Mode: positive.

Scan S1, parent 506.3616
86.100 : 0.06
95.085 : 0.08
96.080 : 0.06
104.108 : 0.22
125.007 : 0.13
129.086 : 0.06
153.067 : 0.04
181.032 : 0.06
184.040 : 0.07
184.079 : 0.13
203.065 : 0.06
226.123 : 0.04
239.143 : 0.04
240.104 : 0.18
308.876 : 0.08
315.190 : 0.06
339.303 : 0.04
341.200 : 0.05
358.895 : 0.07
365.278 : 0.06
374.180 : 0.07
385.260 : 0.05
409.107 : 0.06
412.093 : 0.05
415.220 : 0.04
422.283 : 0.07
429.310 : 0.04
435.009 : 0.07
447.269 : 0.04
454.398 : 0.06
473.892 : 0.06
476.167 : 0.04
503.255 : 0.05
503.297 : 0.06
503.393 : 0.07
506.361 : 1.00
Tentative composition C26H53NO6P+. RT = 484 s

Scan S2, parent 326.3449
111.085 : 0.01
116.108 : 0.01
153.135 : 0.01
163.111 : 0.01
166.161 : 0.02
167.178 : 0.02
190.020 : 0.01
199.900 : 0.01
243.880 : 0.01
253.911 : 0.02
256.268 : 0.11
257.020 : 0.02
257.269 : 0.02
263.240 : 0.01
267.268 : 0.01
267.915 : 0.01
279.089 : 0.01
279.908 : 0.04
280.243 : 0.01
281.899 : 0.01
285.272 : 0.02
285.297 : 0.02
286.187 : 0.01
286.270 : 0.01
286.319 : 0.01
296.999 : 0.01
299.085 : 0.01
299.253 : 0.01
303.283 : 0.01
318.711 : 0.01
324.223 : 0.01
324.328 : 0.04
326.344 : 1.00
Ion formula C21H44NO+; adduct and structure open. A better scan would help confirm this. RT = 674 s

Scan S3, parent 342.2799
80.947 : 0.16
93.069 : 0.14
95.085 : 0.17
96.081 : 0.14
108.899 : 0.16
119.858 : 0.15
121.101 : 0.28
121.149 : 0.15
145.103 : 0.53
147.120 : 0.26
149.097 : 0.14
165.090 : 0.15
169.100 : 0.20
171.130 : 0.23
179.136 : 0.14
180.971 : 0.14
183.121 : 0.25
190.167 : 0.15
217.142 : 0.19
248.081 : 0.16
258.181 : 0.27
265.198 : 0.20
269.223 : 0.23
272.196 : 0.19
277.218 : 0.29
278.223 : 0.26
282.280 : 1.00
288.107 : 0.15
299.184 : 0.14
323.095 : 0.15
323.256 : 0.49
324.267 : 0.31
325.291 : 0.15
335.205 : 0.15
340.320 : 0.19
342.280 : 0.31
Tentative composition C23H36NO+. A better scan would help confirm this. Some main peaks are unassigned, so the spectrum may be mixed. RT = 555 s

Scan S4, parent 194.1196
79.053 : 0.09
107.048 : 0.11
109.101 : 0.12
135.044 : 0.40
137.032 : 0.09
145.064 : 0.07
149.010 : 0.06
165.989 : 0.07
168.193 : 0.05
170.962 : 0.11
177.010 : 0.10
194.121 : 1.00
Tentative formulas, best first: C11H16NO2+, score 0.24. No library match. RT = 535 s

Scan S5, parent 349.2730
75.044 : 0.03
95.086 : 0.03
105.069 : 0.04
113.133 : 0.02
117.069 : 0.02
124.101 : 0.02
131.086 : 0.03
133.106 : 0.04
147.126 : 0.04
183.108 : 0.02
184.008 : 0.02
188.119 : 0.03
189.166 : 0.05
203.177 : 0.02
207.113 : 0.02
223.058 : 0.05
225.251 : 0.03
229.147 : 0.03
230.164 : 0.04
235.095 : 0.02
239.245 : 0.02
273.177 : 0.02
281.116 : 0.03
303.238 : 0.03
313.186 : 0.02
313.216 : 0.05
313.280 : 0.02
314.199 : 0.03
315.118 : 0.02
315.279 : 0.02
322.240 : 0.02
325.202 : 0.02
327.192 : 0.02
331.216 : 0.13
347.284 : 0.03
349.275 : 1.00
Tentative composition C20H38NaO3+. Another ion of the same compound would help confirm this. RT = 580 s

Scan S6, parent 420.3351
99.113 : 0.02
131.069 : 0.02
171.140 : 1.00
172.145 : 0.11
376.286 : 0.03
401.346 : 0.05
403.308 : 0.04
Tentative composition C22H46NO6+. A better scan would help confirm this. Some main peaks are unassigned, so the spectrum may be mixed. RT = 598 s

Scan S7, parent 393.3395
88.109 : 0.07
97.102 : 0.07 (C7H13+)
110.105 : 0.09
123.044 : 1.00 (C7H7O2+)
131.001 : 0.11
133.084 : 0.09
133.100 : 0.09 (C10H13+)
159.114 : 0.06
176.030 : 0.08
176.995 : 0.07
187.148 : 0.09 (C14H19+)
220.137 : 0.07
221.163 : 0.06
229.152 : 0.10
241.023 : 0.07
266.201 : 0.07
277.087 : 0.05
294.251 : 0.06
305.253 : 0.07
311.275 : 0.05 (C23H35+ (loss of C2H10O3))
328.163 : 0.07
329.249 : 0.05
330.252 : 0.06
347.253 : 0.06
348.259 : 0.12
349.760 : 0.07
363.265 : 0.08
363.299 : 0.05
364.360 : 0.08
373.273 : 0.06
375.328 : 0.30 (C25H43O2+ (loss of H2O))
376.280 : 0.11
376.335 : 0.06
391.209 : 0.05
391.351 : 0.11
393.337 : 0.47 (C25H45O3+ (precursor))
Tentative composition C25H45O3+. A better scan would help confirm this. RT = 582 s

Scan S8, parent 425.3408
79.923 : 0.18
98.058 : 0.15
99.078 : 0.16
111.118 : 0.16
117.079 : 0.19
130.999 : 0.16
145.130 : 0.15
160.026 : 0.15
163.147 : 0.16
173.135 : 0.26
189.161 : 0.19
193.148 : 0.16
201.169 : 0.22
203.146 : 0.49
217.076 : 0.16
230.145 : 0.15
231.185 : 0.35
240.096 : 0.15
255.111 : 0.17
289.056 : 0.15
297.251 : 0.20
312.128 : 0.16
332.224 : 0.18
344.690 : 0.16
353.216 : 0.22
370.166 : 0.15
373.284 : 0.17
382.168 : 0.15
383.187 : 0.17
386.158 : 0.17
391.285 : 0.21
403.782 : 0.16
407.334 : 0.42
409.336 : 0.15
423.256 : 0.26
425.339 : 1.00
Tentative composition C29H45O2+. A better scan would help confirm this. Some main peaks are unassigned, so the spectrum may be mixed. RT = 498 s

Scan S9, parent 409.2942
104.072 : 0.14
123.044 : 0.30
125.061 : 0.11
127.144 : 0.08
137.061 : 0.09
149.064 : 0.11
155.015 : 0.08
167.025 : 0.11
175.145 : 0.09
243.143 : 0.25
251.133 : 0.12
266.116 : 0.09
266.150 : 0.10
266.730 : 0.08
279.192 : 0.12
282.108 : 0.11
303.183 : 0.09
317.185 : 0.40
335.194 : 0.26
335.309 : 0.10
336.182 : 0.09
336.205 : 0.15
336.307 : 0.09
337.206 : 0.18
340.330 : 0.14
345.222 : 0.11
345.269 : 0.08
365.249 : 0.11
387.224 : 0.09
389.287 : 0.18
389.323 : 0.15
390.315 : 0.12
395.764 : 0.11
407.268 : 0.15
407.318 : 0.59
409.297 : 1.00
Losses from the precursor: HF to 389.287. By mass alone: 125.061 C7H9O2+, 104.072 C4H10NO2+. Formula: undetermined. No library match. RT = 555 s

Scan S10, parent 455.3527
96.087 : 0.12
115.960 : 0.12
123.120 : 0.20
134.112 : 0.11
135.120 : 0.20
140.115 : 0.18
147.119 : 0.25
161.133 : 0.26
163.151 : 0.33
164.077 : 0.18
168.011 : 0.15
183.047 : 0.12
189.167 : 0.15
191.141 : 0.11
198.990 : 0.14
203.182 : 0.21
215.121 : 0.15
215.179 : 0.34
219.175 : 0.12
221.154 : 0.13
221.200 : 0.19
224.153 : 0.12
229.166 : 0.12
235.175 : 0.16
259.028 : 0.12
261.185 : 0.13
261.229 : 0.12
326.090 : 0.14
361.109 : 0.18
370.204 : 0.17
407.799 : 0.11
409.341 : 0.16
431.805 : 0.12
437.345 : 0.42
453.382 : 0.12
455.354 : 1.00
Ion formula C30H47O3+; adduct and structure open. Some main peaks are unassigned, so the spectrum may be mixed. RT = 504 s

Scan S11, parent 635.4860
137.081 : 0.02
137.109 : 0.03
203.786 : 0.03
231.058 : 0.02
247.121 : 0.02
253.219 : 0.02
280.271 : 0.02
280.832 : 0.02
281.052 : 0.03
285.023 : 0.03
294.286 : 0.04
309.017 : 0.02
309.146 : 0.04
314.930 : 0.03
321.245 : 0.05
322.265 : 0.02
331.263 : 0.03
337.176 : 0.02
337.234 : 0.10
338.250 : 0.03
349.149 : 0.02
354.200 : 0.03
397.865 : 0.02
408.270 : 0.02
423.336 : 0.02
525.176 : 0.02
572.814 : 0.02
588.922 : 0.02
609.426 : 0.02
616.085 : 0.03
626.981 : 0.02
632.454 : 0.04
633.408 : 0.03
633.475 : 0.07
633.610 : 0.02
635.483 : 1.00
Tentative composition C36H68NaO7+. A better scan would help confirm this. RT = 628 s

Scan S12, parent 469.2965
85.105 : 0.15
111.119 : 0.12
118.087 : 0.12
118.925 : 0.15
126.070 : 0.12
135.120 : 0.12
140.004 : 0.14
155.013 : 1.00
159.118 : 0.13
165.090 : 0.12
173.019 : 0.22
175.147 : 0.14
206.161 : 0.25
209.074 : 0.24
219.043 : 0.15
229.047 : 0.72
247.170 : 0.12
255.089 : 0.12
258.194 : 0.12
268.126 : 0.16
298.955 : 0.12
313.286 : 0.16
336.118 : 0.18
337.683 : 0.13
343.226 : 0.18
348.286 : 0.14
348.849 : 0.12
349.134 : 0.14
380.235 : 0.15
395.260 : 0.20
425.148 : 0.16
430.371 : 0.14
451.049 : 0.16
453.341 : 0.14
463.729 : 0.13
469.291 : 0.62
Ion formula C22H46O8P+; adduct and structure open. A better scan would help confirm this. RT = 492 s

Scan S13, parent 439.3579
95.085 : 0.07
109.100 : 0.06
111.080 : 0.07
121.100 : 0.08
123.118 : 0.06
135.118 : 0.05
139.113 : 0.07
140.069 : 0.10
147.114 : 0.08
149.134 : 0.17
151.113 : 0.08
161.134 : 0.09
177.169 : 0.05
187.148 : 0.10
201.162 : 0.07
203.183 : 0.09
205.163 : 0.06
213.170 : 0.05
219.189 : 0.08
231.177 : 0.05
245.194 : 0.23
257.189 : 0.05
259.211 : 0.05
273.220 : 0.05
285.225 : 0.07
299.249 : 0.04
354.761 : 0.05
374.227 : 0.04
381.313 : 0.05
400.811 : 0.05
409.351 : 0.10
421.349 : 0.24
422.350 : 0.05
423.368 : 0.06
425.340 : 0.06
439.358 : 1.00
Tentative composition C30H47O2+. RT = 531 s

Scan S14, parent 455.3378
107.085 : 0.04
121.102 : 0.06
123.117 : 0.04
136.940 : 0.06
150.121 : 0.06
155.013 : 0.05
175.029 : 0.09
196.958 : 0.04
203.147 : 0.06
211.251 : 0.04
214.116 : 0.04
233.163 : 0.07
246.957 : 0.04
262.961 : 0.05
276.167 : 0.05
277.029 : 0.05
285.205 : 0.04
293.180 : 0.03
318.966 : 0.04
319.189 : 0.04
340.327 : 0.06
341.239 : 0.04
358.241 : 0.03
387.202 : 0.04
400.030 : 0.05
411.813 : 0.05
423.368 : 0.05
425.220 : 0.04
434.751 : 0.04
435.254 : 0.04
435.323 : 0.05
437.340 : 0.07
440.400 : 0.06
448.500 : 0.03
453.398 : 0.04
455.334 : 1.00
Tentative composition C24H48NaO6+. Another ion of the same compound would help confirm this. RT = 606 s

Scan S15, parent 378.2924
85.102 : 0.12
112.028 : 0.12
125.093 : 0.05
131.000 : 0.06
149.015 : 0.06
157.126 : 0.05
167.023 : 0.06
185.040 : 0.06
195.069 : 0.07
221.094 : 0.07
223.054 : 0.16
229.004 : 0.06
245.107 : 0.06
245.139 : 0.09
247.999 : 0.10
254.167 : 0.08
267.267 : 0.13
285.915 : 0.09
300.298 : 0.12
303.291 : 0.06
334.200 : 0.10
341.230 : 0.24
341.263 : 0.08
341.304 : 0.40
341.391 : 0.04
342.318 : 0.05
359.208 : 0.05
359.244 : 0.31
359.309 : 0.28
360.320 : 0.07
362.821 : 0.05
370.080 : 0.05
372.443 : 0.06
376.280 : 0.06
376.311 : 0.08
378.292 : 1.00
Losses from the precursor: HCl to 342.318. By mass alone: 85.102 C6H13+. Formula: undetermined. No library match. RT = 642 s

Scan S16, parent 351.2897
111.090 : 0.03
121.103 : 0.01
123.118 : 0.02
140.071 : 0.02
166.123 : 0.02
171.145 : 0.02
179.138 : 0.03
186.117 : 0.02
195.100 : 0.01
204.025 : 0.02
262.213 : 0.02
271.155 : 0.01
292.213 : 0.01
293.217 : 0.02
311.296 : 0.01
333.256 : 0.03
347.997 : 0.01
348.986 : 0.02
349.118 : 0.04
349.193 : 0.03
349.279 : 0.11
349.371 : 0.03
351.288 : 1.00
Ion formula C20H40NaO3+; adduct and structure open. Another ion of the same compound would help confirm this. RT = 625 s

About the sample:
Source: Mus musculus
Acquired on: maXis
Study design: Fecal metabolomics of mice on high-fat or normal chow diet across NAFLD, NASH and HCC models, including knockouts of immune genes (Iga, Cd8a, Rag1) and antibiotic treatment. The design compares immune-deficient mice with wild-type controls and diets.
Sample: material: feces; antibiotics: none; strain: C57Bl/6; health: obese, CD8KO; method: reverse phase C18, ESI positive, maXis Impact HD; genotype: Cd8a knockout; time: 6 months; treatment: normal chow diet; extract: ethanol-water (9:1)
Study: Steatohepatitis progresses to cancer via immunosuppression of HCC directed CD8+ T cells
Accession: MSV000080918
